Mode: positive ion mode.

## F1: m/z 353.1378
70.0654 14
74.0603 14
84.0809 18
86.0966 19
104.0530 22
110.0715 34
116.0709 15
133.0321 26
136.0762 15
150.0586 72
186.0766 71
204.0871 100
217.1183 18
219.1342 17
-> Ion C13H25N2O7S+, likely [M+H]+ of C13H24N2O7S; structure open. Class: Carboxylic acids and derivatives. (p = 0.81). Observed at 0.3 min.
Peaks:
70.0654 C4H8N+
74.0603 C3H8NO+
84.0809 C5H10N+
86.0966 C5H12N+
104.0530 C4H10NS+
116.0709 C5H10NO2+
133.0321 C5H9O2S+
136.0762 C8H10NO+
150.0586 C5H12NO2S+
186.0766 C8H12NO4+
204.0871 C8H14NO5+
217.1183 C9H17N2O4+
219.1342 C9H19N2O4+
Possible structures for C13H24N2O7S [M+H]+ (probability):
5% CSCCC(NC(=O)CCC(NCC(O)CO)C(=O)O)C(=O)O (in silico)
4% CSCCC(NC(=O)CCC(N)C(=O)OCC(O)CO)C(=O)O (in silico)
3% CSCCC(NC(=O)CCC(NC(C)C(O)O)C(=O)O)C(=O)O (in silico)
88% not listed

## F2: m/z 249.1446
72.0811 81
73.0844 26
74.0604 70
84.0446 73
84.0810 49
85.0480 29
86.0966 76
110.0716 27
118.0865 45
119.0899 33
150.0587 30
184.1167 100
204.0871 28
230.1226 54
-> Tentative composition C10H21N2O5+. Class: Carboxylic acids and derivatives. (p = 0.80). Observed at 0.4 min.
Peaks:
72.0811 C4H10N+
74.0604 C3H8NO+
84.0446 C4H6NO+
84.0810 C5H10N+
86.0966 C5H12N+
118.0865 C5H12NO2+
204.0871 C8H14NO5+

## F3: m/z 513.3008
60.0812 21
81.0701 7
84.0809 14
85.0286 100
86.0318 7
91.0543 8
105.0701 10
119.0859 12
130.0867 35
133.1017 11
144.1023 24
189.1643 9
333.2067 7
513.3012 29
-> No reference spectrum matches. Candidate ion formulas, none certain: C26H45N2O6S+ (96% of fragment height). By mass alone: 144.1023 C7H14NO2+, 133.1017 C10H13+, 130.0867 C6H12NO2+, 119.0859 C9H11+, 105.0701 C8H9+, 91.0543 C7H7+, 85.0286 C4H5O2+, 84.0809 C5H10N+, 81.0701 C6H9+, 60.0812 C3H10N+. Often a marker: 85.0286 (the acylcarnitine marker); isomers are possible. Observed at 3.8 min.

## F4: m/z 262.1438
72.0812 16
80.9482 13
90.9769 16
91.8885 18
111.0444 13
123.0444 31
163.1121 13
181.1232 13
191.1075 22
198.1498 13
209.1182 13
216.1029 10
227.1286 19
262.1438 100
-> Tentative composition C15H20NO3+. (p = 0.75). Observed at 3.3 min.
Peaks:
72.0812 C4H10N+
111.0444 C6H7O2+
123.0444 C7H7O2+
163.1121 C11H15O+
181.1232 C11H17O2+
191.1075 C12H15O2+
209.1182 C12H17O3+
216.1029 C13H14NO2+
262.1438 C15H20NO3+ precursor
Possible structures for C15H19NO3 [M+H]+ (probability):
13% CC(=O)N1CCC2(CCc3ccc(O)cc3O2)CC1
87% not listed

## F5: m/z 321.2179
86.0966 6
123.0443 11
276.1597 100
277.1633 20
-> Tentative composition C18H29N2O3+. (p = 0.60). Observed at 3.6 min.
Peaks:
86.0966 C5H12N+
123.0443 C7H7O2+
276.1597 C16H22NO3+

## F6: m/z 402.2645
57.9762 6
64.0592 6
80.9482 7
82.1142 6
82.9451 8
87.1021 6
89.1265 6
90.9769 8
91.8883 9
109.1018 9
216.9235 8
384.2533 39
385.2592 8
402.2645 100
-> Ion C24H36NO4+, likely [M+H]+ of C24H35NO4; structure open. Observed at 5.6 min.

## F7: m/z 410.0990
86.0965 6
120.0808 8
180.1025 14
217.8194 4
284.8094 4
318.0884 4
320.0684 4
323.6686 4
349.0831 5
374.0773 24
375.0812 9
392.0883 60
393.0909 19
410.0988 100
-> Ion C20H16N3O7+, likely [M+H]+ of C20H15N3O7; structure open. A better scan would help confirm this. (p = 0.90). Observed at 2.9 min.
Peaks:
120.0808 C8H10N+
318.0884 C18H12N3O3+
349.0831 C19H13N2O5+
374.0773 C20H12N3O5+
392.0883 C20H14N3O6+
410.0988 C20H16N3O7+ precursor

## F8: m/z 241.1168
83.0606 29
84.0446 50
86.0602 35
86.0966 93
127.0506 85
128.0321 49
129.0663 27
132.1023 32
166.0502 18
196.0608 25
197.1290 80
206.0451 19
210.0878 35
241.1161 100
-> Tentative composition C9H18N2NaO4+. A better scan would help confirm this. (p = 0.73). Observed at 0.5 min.
Peaks:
83.0606 C4H7N2+
84.0446 C4H6NO+
86.0602 C4H8NO+
86.0966 C5H12N+
127.0506 C5H7N2O2+
128.0321 C3H7NNaO3+
129.0663 C5H9N2O2+
132.1023 C6H14NO2+
241.1161 C9H18N2NaO4+ precursor

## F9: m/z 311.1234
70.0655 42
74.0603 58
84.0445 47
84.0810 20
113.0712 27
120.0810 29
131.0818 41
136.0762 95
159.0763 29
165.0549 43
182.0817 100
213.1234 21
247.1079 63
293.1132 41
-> [M+H]+ of C14H18N2O6; a weak lead is alpha-Glutamyl-Tyrosine, NC(CCC(=O)O)C(=O)NC(Cc1ccc(O)cc1)C(=O)O or something close to it. (p = 0.68). Observed at 0.5 min.
Peaks:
70.0655 C4H8N+
74.0603 C3H8NO+
84.0445 C4H6NO+
84.0810 C5H10N+
113.0712 C5H9N2O+
120.0810 C8H10N+
131.0818 C5H11N2O2+
136.0762 C8H10NO+
159.0763 C6H11N2O3+
165.0549 C9H9O3+
182.0817 C9H12NO3+
213.1234 C10H17N2O3+
247.1079 C13H15N2O3+
293.1132 C14H17N2O5+
Possible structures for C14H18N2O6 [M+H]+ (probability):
68% alpha-Glutamyl-Tyrosine, NC(CCC(=O)O)C(=O)NC(Cc1ccc(O)cc1)C(=O)O
32% not listed

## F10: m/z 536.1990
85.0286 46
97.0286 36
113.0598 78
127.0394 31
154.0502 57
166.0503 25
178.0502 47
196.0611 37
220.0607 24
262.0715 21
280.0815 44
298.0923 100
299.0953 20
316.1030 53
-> Tentative composition C22H34NO14+. (p = 0.65). Observed at 2.1 min.
Peaks:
85.0286 C4H5O2+
97.0286 C5H5O2+
113.0598 C6H9O2+
127.0394 C6H7O3+
154.0502 C7H8NO3+
166.0503 C8H8NO3+
178.0502 C9H8NO3+
196.0611 C9H10NO4+
220.0607 C11H10NO4+
262.0715 C13H12NO5+
280.0815 C13H14NO6+
298.0923 C13H16NO7+
316.1030 C13H18NO8+

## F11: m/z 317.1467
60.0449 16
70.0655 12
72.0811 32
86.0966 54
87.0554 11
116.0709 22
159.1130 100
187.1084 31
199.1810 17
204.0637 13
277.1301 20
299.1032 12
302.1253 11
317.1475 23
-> [M+Na]+ of C15H22N2O4; a weak lead is H-Tyr-Leu-OH, CC(C)CC(NC(=O)C(N)Cc1ccc(O)cc1)C(=O)O or something close to it. Another ion of the same compound would help confirm this. (p = 0.64). Observed at 2.0 min.
Peaks:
60.0449 C2H6NO+
70.0655 C4H8N+
72.0811 C4H10N+
86.0966 C5H12N+
87.0554 C3H7N2O+
116.0709 C5H10NO2+
159.1130 C7H15N2O2+
187.1084 C8H15N2O3+
204.0637 C9H11NNaO3+
277.1301 C13H20NNaO4+•
302.1253 C14H19N2NaO4+•
317.1475 C15H22N2NaO4+ precursor

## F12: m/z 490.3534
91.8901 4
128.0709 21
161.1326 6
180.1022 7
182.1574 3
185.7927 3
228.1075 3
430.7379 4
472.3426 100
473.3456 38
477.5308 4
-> Tentative composition C29H48NO5+. A better scan would help confirm this. (p = 0.78). Observed at 3.5 min.
Peaks:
128.0709 C6H10NO2+
161.1326 C12H17+
180.1022 C10H14NO2+
472.3426 C29H46NO4+

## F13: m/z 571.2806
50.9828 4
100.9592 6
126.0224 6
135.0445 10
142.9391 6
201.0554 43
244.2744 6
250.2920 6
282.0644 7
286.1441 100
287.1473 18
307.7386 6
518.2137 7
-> [2M+H]+ of C17H19NO3, probably Piperine, O=C(C=CC=Cc1ccc2c(c1)OCO2)N1CCCCC1. Another ion of the same compound would help confirm this. (p = 0.74). Observed at 4.7 min.
Peaks:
135.0445 C8H7O2+
201.0554 C12H9O3+ from *C(=O)C=CC=Cc1ccc2c(c1)OCO2
286.1441 C17H20NO3+

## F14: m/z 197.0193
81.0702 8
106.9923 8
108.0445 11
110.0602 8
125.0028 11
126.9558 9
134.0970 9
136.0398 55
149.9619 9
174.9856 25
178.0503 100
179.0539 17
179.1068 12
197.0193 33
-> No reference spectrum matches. No formula scored well. Observed at 1.8 min.

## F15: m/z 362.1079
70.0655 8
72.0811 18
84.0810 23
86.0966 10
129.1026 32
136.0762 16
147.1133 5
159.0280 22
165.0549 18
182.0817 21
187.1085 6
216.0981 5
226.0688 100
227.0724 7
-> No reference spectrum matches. No formula scored well. Losses from the precursor: C8H13NO5 to 159.0280. By mass alone: 147.1133 C6H15N2O2+, 136.0762 C8H10NO+, 129.1026 C6H13N2O+, 86.0966 C5H12N+, 84.0810 C5H10N+, 72.0811 C4H10N+, 70.0655 C4H8N+. Often a marker: 136.0762 (tyrosine immonium), 84.0810 (lysine or pipecolate immonium); isomers are possible. Observed at 0.3 min.

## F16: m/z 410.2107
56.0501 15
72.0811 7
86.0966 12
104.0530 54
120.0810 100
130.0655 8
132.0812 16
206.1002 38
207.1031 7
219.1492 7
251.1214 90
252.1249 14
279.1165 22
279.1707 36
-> Ion C20H32N3O4S+, likely [M+H]+ of C20H31N3O4S; structure open. (p = 0.99). Observed at 3.0 min.
Peaks:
56.0501 C3H6N+
72.0811 C4H10N+
86.0966 C5H12N+
104.0530 C4H10NS+
120.0810 C8H10N+
130.0655 C9H8N+
132.0812 C9H10N+
206.1002 C12H16NS+
219.1492 C13H19N2O+
251.1214 C13H19N2OS+
279.1165 C14H19N2O2S+
279.1707 C15H23N2O3+
Possible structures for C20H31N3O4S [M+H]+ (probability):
30% Met-Phe-Leu, CSCCC(N)C(=O)NC(Cc1ccccc1)C(=O)NC(CC(C)C)C(=O)O
6% Met-Phe-Ile, CCC(C)C(NC(=O)C(Cc1ccccc1)NC(=O)C(N)CCSC)C(=O)O
64% not listed

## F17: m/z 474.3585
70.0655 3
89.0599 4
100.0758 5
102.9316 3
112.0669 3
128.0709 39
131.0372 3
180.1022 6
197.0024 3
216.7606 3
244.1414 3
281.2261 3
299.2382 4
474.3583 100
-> Tentative composition C29H48NO4+. A better scan would help confirm this. (p = 0.86). Observed at 3.2 min.
Peaks:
70.0655 C4H8N+
100.0758 C5H10NO+
128.0709 C6H10NO2+
180.1022 C10H14NO2+
281.2261 C21H29+
299.2382 C21H31O+
474.3583 C29H48NO4+ precursor

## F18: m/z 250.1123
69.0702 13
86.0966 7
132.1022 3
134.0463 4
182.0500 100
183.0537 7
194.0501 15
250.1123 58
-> Tentatively N-(3-methylbut-2-enyl)-2-methylsulfanyl-7H-purin-6-amine, CSc1nc(NCC=C(C)C)c2[nH]cnc2n1 (C11H15N5S, [M+H]+). (p = 0.61). Observed at 3.8 min.
Peaks:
69.0702 C5H9+
86.0966 C5H12N+
182.0500 C6H8N5S+
194.0501 C7H8N5S+
250.1123 C11H16N5S+ precursor
Possible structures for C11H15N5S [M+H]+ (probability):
61% N-(3-methylbut-2-enyl)-2-methylsulfanyl-7H-purin-6-amine, CSc1nc(NCC=C(C)C)c2[nH]cnc2n1
39% not listed

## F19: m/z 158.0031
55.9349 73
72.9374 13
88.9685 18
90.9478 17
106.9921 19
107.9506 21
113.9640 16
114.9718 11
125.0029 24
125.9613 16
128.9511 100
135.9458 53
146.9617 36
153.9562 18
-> Reads as inorganic or metal-containing ion. (p = 0.80). Observed at 8.5 min.

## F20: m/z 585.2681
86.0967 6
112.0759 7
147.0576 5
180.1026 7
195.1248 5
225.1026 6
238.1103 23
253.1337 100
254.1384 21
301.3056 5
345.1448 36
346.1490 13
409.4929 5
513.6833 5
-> Ion C33H37N4O6+, likely [M+H]+ of C33H36N4O6; structure open. (p = 0.89). Observed at 4.8 min.
Peaks:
86.0967 C5H12N+
112.0759 C6H10NO+
180.1026 C10H14NO2+
195.1248 C9H15N4O+
225.1026 C14H13N2O+
238.1103 C15H14N2O+•
253.1337 C16H17N2O+
345.1448 C18H21N2O5+
Possible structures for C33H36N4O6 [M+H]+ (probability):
14% C=CC1=C(C)C(=Cc2[nH]c(Cc3[nH]c(C=C4NC(=O)C(C)=C4CCC(=O)O)c(CCC(=O)O)c3C)c(C)c2C=C)NC1=O
7% C=CC1=C(C)C(=O)NC1=Cc1[nH]c(Cc2[nH]c(C=C3NC(=O)C(C)=C3CCC(=O)O)c(CCC(=O)O)c2C)c(C=C)c1C
4% C=C=c1c(C)c(O)[nH]c1=Cc1[nH]c(Cc2[nH]c(C=c3[nH]c(O)c(C)c3=CCC(=O)O)c(CCC(=O)O)c2C)c(C)c1C=C
75% not listed

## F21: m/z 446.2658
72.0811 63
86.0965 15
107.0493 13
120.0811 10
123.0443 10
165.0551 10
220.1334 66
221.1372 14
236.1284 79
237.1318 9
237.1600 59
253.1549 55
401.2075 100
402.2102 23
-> Tentative composition C24H36N3O5+. (p = 0.83). Observed at 2.8 min.
Peaks:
72.0811 C4H10N+
86.0965 C5H12N+
107.0493 C7H7O+
120.0811 C8H10N+
123.0443 C7H7O2+
165.0551 C9H9O3+
220.1334 C13H18NO2+
236.1284 C13H18NO3+
237.1600 C13H21N2O2+
253.1549 C13H21N2O3+
401.2075 C22H29N2O5+

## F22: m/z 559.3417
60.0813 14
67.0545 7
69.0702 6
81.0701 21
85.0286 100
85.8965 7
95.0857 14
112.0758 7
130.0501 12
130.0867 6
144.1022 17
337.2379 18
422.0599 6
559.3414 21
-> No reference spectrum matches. No formula scored well. By mass alone: 144.1022 C7H14NO2+, 130.0867 C6H12NO2+, 130.0501 C5H8NO3+, 112.0758 C6H10NO+, 95.0857 C7H11+, 85.0286 C4H5O2+, 81.0701 C6H9+, 69.0702 C5H9+, 67.0545 C5H7+, 60.0813 C3H10N+. Often a marker: 85.0286 (the acylcarnitine marker); isomers are possible. Observed at 4.5 min.

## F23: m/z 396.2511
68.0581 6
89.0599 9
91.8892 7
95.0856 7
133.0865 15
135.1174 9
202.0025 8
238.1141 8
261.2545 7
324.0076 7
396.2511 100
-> Ion formula C23H35NNaO3+; adduct and structure open. Another ion of the same compound would help confirm this. Observed at 5.3 min.

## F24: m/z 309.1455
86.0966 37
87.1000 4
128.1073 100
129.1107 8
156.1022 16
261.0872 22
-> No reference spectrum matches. Candidate ion formulas, none certain: C15H21N2O5+ (62% of fragment height). By mass alone: 156.1022 C8H14NO2+, 128.1073 C7H14NO+, 86.0966 C5H12N+. Often a marker: 86.0966 (leucine or isoleucine immonium); isomers are possible. Observed at 3.2 min.

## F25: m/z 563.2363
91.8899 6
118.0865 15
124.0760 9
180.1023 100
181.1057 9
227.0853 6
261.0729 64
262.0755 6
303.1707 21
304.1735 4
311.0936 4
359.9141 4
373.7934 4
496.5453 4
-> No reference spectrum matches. No formula scored well. By mass alone: 124.0760 C7H10NO+, 118.0865 C5H12NO2+. Observed at 3.3 min.

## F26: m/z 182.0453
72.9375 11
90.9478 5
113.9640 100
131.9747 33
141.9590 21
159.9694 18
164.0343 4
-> Ion formula C8H8NO4+; adduct and structure open. A better scan would help confirm this. Much of the strong signal is not assigned to this ion. Observed at 1.5 min.

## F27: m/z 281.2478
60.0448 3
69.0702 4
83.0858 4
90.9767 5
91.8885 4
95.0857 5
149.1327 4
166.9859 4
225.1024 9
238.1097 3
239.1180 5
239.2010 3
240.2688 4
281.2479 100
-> Tentative composition C18H33O2+. Observed at 6.0 min.

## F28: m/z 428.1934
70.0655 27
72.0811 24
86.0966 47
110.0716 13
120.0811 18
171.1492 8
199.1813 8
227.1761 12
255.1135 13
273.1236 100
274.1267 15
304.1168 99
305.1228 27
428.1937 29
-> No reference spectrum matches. Candidate ion formulas, none certain: C21H26N5O5+ (82% of fragment height). By mass alone: 171.1492 C9H19N2O+, 120.0811 C8H10N+, 110.0716 C5H8N3+, 86.0966 C5H12N+, 72.0811 C4H10N+, 70.0655 C4H8N+. Often a marker: 120.0811 (phenylalanine immonium), 86.0966 (leucine or isoleucine immonium), 70.0655 (proline immonium); isomers are possible. Observed at 2.7 min.

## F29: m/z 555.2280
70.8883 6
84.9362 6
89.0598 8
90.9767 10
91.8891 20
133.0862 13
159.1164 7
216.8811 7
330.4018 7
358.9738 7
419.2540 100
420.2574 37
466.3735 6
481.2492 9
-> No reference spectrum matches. No formula scored well. By mass alone: 133.0862 C6H13O3+, 89.0598 C4H9O2+. Observed at 6.2 min.

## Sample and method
Sample origin: Homo sapiens
MS platform: Q Exactive
Preparation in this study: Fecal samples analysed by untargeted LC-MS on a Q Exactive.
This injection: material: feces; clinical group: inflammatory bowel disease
Dataset: IBD Stool Samples Metabolomics
Keywords: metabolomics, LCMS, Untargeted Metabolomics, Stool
